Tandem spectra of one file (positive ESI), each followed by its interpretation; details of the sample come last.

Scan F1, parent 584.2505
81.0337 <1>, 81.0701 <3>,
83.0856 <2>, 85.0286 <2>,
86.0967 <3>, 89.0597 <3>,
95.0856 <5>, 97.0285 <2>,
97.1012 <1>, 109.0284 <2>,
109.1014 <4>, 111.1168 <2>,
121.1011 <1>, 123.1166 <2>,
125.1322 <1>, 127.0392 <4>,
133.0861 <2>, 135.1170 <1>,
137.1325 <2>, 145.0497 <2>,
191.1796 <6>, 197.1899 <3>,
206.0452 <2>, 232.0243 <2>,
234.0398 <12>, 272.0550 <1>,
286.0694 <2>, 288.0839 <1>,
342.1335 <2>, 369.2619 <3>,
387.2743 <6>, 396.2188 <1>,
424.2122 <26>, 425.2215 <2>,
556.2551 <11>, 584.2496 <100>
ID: Neutral losses: CO to 556.2551. Low-mass fragments fit 137.1325 C10H17+, 133.0861 C6H13O3+, 127.0392 C6H7O3+, 123.1166 C9H15+, 111.1168 C8H15+, 109.1014 C8H13+, 95.0856 C7H11+, 89.0597 C4H9O2+, 86.0967 C5H12N+, 85.0286 C4H5O2+, 83.0856 C6H11+, 81.0701 C6H9+. Formula candidates: C26H43NNaO10S+ (score 0.13, explains 100%). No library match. Retention time: 5.0 min.

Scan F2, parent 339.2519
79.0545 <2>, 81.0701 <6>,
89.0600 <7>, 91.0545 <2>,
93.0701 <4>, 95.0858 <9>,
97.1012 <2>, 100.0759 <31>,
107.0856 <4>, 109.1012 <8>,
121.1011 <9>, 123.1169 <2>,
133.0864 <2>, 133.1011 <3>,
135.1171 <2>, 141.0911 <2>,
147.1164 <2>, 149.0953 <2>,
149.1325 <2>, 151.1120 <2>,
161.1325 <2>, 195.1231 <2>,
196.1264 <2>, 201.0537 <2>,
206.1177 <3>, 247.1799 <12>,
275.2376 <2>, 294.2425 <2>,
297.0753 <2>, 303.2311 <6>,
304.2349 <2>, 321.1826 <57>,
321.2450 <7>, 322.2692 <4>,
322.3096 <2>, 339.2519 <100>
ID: Low-mass fragments fit 121.1011 C9H13+, 109.1012 C8H13+, 107.0856 C8H11+, 100.0759 C5H10NO+, 95.0858 C7H11+, 93.0701 C7H9+, 89.0600 C4H9O2+, 81.0701 C6H9+. Formula: undetermined. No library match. Retention time: 5.0 min.

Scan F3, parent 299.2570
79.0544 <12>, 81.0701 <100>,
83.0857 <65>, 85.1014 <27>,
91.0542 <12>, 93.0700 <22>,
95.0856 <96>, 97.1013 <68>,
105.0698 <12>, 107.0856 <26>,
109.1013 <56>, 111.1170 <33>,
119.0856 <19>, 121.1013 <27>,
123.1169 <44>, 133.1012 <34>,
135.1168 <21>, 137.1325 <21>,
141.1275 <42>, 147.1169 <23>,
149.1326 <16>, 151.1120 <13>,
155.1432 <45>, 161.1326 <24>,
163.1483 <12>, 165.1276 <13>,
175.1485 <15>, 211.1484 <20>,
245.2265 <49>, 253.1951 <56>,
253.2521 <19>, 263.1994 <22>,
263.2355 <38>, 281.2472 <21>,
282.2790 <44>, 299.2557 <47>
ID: C18H35O3+; most likely C18H34O3 as [M+H]+. No structure assigned. Retention time: 5.1 min.
Fragment ions: m/z 79.0544 C6H7+ | m/z 81.0701 C6H9+ | m/z 83.0857 C6H11+ | m/z 85.1014 C6H13+ | m/z 91.0542 C7H7+ | m/z 93.0700 C7H9+ | m/z 95.0856 C7H11+ | m/z 97.1013 C7H13+ | m/z 105.0698 C8H9+ | m/z 107.0856 C8H11+ | m/z 109.1013 C8H13+ | m/z 111.1170 C8H15+ | m/z 119.0856 C9H11+ | m/z 121.1013 C9H13+ | m/z 123.1169 C9H15+ | m/z 133.1012 C10H13+ | m/z 135.1168 C10H15+ | m/z 137.1325 C10H17+ | m/z 141.1275 C9H17O+ | m/z 147.1169 C11H15+ | m/z 149.1326 C11H17+ | m/z 151.1120 C10H15O+ | m/z 155.1432 C10H19O+ | m/z 161.1326 C12H17+ | m/z 163.1483 C12H19+ | m/z 245.2265 C18H29+ loss of 3 H2O | m/z 253.2521 C17H33O+ loss of CH2O2 | m/z 281.2472 C18H33O2+ loss of H2O | m/z 299.2557 precursor
Chance of each structure for C18H34O3 [M+H]+: 31% FA 18:1+1O, CCCCCCCCC1OC1CCCCCCCC(=O)O | 5% 10-Oxooctadecanoic acid, CCCCCCCCC(=O)CCCCCCCCC(=O)O | 4% 12-Oxooctadecanoic acid, CCCCCCC(=O)CCCCCCCCCCC(=O)O | 60% something else

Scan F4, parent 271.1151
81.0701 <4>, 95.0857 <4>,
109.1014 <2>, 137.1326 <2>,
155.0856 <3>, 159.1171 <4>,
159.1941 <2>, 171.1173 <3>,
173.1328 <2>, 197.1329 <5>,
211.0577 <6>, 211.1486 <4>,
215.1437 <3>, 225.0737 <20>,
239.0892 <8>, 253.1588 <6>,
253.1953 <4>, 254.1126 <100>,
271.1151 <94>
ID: Neutral losses: C2H6O to 225.0737. Formula candidates: C17H19OS+ (score 0.52, explains 85%). If C17H19OS+: assigned ions: 239.0892 C16H15S+, 225.0737 C15H13S+, 211.0577 C14H11S+, 197.1329 C15H17+, 81.0701 C6H9+. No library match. Retention time: 5.1 min.

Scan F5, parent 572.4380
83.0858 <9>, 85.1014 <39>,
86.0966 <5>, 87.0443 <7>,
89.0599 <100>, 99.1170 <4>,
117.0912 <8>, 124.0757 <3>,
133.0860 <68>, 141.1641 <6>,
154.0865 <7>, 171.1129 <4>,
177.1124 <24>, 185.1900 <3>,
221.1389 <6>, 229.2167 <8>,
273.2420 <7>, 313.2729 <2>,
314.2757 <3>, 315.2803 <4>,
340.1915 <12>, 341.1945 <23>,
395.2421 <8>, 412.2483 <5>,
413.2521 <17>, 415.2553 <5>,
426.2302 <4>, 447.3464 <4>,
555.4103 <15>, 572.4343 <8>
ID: [M+NH4]+ of C28H58O10; a weak lead is CCCCCCCCCCOCCOCCOCCOCCOCCOCCOCCOCCOCCO or something close to it. Likely class: Organooxygen compounds. Retention time: 5.1 min.
Fragment ions: m/z 83.0858 C6H11+ | m/z 85.1014 C6H13+ | m/z 87.0443 C4H7O2+ | m/z 89.0599 C4H9O2+ | m/z 99.1170 C7H15+ | m/z 117.0912 C6H13O2+ | m/z 133.0860 C6H13O3+ | m/z 141.1641 C10H21+ | m/z 154.0865 C8H12NO2+ | m/z 177.1124 C8H17O4+ | m/z 221.1389 C10H21O5+ | m/z 229.2167 C14H29O2+ | m/z 273.2420 C16H33O3+ | m/z 555.4103 C28H59O10+ loss of NH3 | m/z 572.4343 precursor
Chance of each structure for C28H58O10 [M+NH4]+: 54% CCCCCCCCCCOCCOCCOCCOCCOCCOCCOCCOCCOCCO | 3% CC(C)CCCCCCCOCCOCCOCCOCCOCCOCCOCCOCCOCCO | 43% something else

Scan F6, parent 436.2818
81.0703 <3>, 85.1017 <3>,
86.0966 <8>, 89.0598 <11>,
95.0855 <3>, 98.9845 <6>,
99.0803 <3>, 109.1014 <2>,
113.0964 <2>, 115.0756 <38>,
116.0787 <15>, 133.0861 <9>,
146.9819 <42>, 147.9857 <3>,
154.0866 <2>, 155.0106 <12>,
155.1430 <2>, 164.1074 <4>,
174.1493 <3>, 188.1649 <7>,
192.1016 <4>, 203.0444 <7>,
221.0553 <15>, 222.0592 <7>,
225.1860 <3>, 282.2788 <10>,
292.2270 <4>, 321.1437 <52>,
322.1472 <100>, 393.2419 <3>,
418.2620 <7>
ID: Composition C21H43NO6P+; not identified further. This scan alone may not settle the call. Some main peaks are unassigned, so the spectrum may be mixed. Retention time: 5.1 min.

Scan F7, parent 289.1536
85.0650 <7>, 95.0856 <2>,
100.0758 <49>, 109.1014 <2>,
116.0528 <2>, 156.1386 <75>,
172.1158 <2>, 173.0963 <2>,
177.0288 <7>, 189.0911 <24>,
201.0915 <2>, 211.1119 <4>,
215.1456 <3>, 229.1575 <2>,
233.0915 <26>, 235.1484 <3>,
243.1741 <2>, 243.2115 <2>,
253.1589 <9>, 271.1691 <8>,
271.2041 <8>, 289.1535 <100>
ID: Composition C12H27NaO4P+; not identified further. This scan alone may not settle the call. Some main peaks are unassigned, so the spectrum may be mixed. Retention time: 5.2 min.

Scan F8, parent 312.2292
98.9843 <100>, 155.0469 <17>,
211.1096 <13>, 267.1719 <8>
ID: C14H35NO4P+; most likely C14H31O4P as [M+NH4]+. No structure assigned. Likely class: Organic phosphoric acids and derivatives. Retention time: 5.2 min.
Fragment ions: m/z 98.9843 H4O4P+ | m/z 155.0469 C4H12O4P+ | m/z 211.1096 C8H20O4P+ | m/z 267.1719 C12H28O4P+ loss of C2H7N
Chance of each structure for C14H31O4P [M+NH4]+: 11% dibutyl hexyl phosphate, CCCCCCOP(=O)(OCCCC)OCCCC | 4% butyl ethyl octyl phosphate, CCCCCCCCOP(=O)(OCC)OCCCC | 85% something else

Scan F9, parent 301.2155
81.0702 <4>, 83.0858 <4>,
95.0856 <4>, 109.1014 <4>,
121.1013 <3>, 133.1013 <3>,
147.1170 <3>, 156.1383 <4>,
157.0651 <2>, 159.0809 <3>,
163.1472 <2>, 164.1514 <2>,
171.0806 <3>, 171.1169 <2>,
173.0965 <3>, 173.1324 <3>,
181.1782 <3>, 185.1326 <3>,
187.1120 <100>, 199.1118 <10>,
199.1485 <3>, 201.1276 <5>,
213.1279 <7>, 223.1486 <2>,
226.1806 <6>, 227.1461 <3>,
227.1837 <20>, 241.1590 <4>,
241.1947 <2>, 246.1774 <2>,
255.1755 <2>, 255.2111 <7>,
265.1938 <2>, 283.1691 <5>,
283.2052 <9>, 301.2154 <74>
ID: C20H29O2+; most likely C20H28O2 as [M+H]+. No structure assigned. Likely class: Prenol lipids. Retention time: 5.2 min.
Fragment ions: m/z 81.0702 C6H9+ | m/z 187.1120 C13H15O+ | m/z 199.1118 C14H15O+ | m/z 201.1276 C14H17O+ | m/z 213.1279 C15H17O+ loss of C5H12O | m/z 255.2111 C19H27+ loss of CH2O2 | m/z 283.2052 C20H27O+ loss of H2O | m/z 301.2154 precursor

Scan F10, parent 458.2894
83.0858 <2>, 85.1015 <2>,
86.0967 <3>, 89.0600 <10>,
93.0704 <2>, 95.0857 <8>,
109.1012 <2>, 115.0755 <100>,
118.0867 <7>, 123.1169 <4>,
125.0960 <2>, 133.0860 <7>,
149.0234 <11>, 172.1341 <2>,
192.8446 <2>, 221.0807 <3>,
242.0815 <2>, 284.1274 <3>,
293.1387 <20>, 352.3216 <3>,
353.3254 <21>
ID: Best ion formula, uncertain: C27H40NO5+. Retention time: 5.2 min.
Fragment ions: m/z 95.0857 C7H11+ | m/z 115.0755 C6H11O2+ | m/z 118.0867 C5H12NO2+ | m/z 149.0234 C8H5O3+ | m/z 293.1387 C16H21O5+

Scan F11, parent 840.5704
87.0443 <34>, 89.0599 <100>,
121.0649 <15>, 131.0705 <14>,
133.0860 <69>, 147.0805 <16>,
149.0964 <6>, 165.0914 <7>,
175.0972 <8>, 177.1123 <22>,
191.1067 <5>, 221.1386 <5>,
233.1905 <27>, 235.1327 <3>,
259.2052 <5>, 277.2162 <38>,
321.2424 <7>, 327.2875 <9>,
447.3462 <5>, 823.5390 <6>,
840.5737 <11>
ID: C42H82NO15+; most likely C42H78O15 as [M+NH4]+. No structure assigned. Retention time: 5.2 min.
Fragment ions: m/z 87.0443 C4H7O2+ | m/z 89.0599 C4H9O2+ | m/z 121.0649 C8H9O+ | m/z 131.0705 C6H11O3+ | m/z 133.0860 C6H13O3+ | m/z 147.0805 C10H11O+ | m/z 149.0964 C10H13O+ | m/z 165.0914 C10H13O2+ | m/z 175.0972 C8H15O4+ | m/z 177.1123 C8H17O4+ | m/z 191.1067 C12H15O2+ | m/z 221.1386 C10H21O5+ | m/z 233.1905 C16H25O+ | m/z 259.2052 C18H27O+ | m/z 277.2162 C18H29O2+ | m/z 321.2424 C20H33O3+ | m/z 447.3462 C28H47O4+ | m/z 823.5390 C42H79O15+ loss of NH3 | m/z 840.5737 precursor
Chance of each structure for C42H78O15 [M+NH4]+: 30% Triton X-100.14, CC(C)(C)CC(C)(C)c1ccc(OCCOCCOCCOCCOCCOCCOCCOCCOCCOCCOCCOCCOCCOCCO)cc1 | 15% CCCCCCCCc1ccc(OCCOCCOCCOCCOCCOCCOCCOCCOCCOCCOCCOCCOCCOCCO)cc1 | 55% something else

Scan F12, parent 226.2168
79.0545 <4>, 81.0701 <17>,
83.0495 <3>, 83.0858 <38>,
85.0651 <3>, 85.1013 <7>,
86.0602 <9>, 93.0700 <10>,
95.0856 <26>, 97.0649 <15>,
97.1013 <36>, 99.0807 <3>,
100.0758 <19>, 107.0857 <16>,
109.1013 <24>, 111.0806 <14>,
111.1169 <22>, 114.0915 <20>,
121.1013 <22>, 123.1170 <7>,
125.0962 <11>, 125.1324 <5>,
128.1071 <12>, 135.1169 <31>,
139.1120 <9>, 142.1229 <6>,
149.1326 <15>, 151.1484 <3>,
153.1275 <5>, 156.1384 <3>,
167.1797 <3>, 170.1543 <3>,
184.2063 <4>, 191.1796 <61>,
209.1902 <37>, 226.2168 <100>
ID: Best ion formula, uncertain: C14H28NO+. Retention time: 5.2 min.
Fragment ions: m/z 79.0545 C6H7+ | m/z 81.0701 C6H9+ | m/z 83.0495 C5H7O+ | m/z 83.0858 C6H11+ | m/z 85.0651 C5H9O+ | m/z 85.1013 C6H13+ | m/z 86.0602 C4H8NO+ | m/z 93.0700 C7H9+ | m/z 95.0856 C7H11+ | m/z 97.0649 C6H9O+ | m/z 97.1013 C7H13+ | m/z 99.0807 C6H11O+ | m/z 100.0758 C5H10NO+ | m/z 107.0857 C8H11+ | m/z 109.1013 C8H13+ | m/z 111.0806 C7H11O+ | m/z 111.1169 C8H15+ | m/z 114.0915 C6H12NO+ | m/z 121.1013 C9H13+ | m/z 123.1170 C9H15+ | m/z 125.0962 C8H13O+ | m/z 125.1324 C9H17+ | m/z 128.1071 C7H14NO+ loss of C7H14 | m/z 139.1120 C9H15O+ loss of C5H13N | m/z 142.1229 C8H16NO+ loss of C6H12 | m/z 149.1326 C11H17+ loss of C3H11NO | m/z 151.1484 C11H19+ loss of C3H9NO | m/z 153.1275 C10H17O+ loss of C4H11N | m/z 156.1384 C9H18NO+ loss of C5H10 | m/z 167.1797 C12H23+ loss of C2H5NO | m/z 170.1543 C10H20NO+ loss of C4H8 | m/z 184.2063 C12H26N+ loss of C2H2O | m/z 191.1796 C14H23+ loss of H2O + NH3 | m/z 209.1902 C14H25O+ loss of NH3 | m/z 226.2168 precursor

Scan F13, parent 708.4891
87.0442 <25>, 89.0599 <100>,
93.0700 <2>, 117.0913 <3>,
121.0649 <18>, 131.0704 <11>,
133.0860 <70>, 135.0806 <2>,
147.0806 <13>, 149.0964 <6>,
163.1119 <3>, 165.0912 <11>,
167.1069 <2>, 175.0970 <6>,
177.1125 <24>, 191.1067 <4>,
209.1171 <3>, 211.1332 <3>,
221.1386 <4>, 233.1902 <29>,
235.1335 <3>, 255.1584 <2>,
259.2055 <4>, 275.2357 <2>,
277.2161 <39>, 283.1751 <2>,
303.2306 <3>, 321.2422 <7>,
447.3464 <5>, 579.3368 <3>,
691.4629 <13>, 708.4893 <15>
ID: Tentatively Octoxynol-11, CC(C)(C)CC(C)(C)c1ccc(OCCOCCOCCOCCOCCOCCOCCOCCOCCOCCOCCO)cc1 (C36H66O12, [M+NH4]+). Retention time: 5.2 min.
Fragment ions: m/z 87.0442 C4H7O2+ | m/z 89.0599 C4H9O2+ | m/z 121.0649 C8H9O+ | m/z 131.0704 C6H11O3+ | m/z 133.0860 C6H13O3+ | m/z 147.0806 C10H11O+ | m/z 149.0964 C10H13O+ | m/z 165.0912 C10H13O2+ | m/z 175.0970 C8H15O4+ | m/z 177.1125 C8H17O4+ | m/z 233.1902 C16H25O+ | m/z 259.2055 C18H27O+ | m/z 277.2161 C18H29O2+ | m/z 321.2422 C20H33O3+ | m/z 691.4629 C36H67O12+ loss of NH3 | m/z 708.4893 precursor
Chance of each structure for C36H66O12 [M+NH4]+: 58% Octoxynol-11, CC(C)(C)CC(C)(C)c1ccc(OCCOCCOCCOCCOCCOCCOCCOCCOCCOCCOCCO)cc1 | 8% CCCCCCCCc1ccc(OCCOCCOCCOCCOCCOCCOCCOCCOCCOCCOCCO)cc1 | 34% something else

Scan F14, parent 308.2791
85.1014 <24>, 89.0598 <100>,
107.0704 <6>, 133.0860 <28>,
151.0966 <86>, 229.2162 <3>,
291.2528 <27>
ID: [M+NH4]+ of C16H34O4; a weak lead is 2-[2-(2-decoxyethoxy)ethoxy]ethanol, CCCCCCCCCCOCCOCCOCCO or something close to it. Retention time: 5.2 min.
Fragment ions: m/z 85.1014 C6H13+ | m/z 107.0704 C4H11O3+ | m/z 151.0966 C6H15O4+ | m/z 291.2528 C16H35O4+ loss of NH3
Chance of each structure for C16H34O4 [M+NH4]+: 56% 2-[2-(2-decoxyethoxy)ethoxy]ethanol, CCCCCCCCCCOCCOCCOCCO | 11% 2-[2-[2-(8-methylnonoxy)ethoxy]ethoxy]ethanol, CC(C)CCCCCCCOCCOCCOCCO | 33% something else

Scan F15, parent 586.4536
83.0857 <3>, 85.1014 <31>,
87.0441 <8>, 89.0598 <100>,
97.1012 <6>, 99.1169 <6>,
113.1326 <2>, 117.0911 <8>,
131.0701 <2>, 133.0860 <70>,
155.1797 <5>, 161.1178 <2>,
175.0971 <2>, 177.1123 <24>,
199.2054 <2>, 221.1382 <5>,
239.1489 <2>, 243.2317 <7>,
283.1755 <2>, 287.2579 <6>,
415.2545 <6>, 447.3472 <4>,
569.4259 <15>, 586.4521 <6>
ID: [M+NH4]+ of C29H60O10; a weak lead is CCCCCCCCCCCOCCOCCOCCOCCOCCOCCOCCOCCOCCO or something close to it. Likely class: Organooxygen compounds. Retention time: 5.2 min.
Fragment ions: m/z 85.1014 C6H13+ | m/z 87.0441 C4H7O2+ | m/z 89.0598 C4H9O2+ | m/z 97.1012 C7H13+ | m/z 99.1169 C7H15+ | m/z 117.0911 C6H13O2+ | m/z 133.0860 C6H13O3+ | m/z 155.1797 C11H23+ | m/z 177.1123 C8H17O4+ | m/z 221.1382 C10H21O5+ | m/z 243.2317 C15H31O2+ | m/z 287.2579 C17H35O3+ | m/z 415.2545 C18H39O10+ | m/z 569.4259 C29H61O10+ loss of NH3 | m/z 586.4521 precursor
Chance of each structure for C29H60O10 [M+NH4]+: 60% CCCCCCCCCCCOCCOCCOCCOCCOCCOCCOCCOCCOCCO | 40% something else

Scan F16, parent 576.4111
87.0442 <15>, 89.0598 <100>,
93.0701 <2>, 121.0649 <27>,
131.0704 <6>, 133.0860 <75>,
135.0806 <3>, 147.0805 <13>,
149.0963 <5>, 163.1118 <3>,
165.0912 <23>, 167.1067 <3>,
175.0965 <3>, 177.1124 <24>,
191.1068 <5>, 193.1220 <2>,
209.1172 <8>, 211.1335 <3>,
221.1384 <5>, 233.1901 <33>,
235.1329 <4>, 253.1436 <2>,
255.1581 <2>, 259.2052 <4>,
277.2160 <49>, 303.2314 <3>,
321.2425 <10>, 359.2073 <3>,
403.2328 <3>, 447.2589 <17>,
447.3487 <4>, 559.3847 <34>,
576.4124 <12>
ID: Tentatively Anapoe-X-114, CC(C)(C)CC(C)(C)c1ccc(OCCOCCOCCOCCOCCOCCOCCOCCO)cc1 (C30H54O9, [M+NH4]+). Retention time: 5.2 min.
Fragment ions: m/z 87.0442 C4H7O2+ | m/z 89.0598 C4H9O2+ | m/z 121.0649 C8H9O+ | m/z 131.0704 C6H11O3+ | m/z 133.0860 C6H13O3+ | m/z 147.0805 C10H11O+ | m/z 149.0963 C10H13O+ | m/z 165.0912 C10H13O2+ | m/z 177.1124 C8H17O4+ | m/z 191.1068 C12H15O2+ | m/z 209.1172 C12H17O3+ | m/z 221.1384 C10H21O5+ | m/z 233.1901 C16H25O+ | m/z 259.2052 C18H27O+ | m/z 277.2160 C18H29O2+ | m/z 447.2589 C22H39O9+ | m/z 559.3847 C30H55O9+ loss of NH3 | m/z 576.4124 precursor
Chance of each structure for C30H54O9 [M+NH4]+: 53% Anapoe-X-114, CC(C)(C)CC(C)(C)c1ccc(OCCOCCOCCOCCOCCOCCOCCOCCO)cc1 | 11% CCCCCCCCc1ccc(OCCOCCOCCOCCOCCOCCOCCOCCO)cc1 | 36% something else

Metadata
Source: Amycolatopsis
MS platform: Q-Exactive
Study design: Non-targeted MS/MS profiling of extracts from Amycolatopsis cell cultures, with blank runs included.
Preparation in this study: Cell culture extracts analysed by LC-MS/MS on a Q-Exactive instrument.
Method: Q-Exactive LC-MS/MS
Material: cell culture extract
Project: Amycolatopsis Extracts
Tags: Amycolatopsis, LC-MS/MS, extracts
Repository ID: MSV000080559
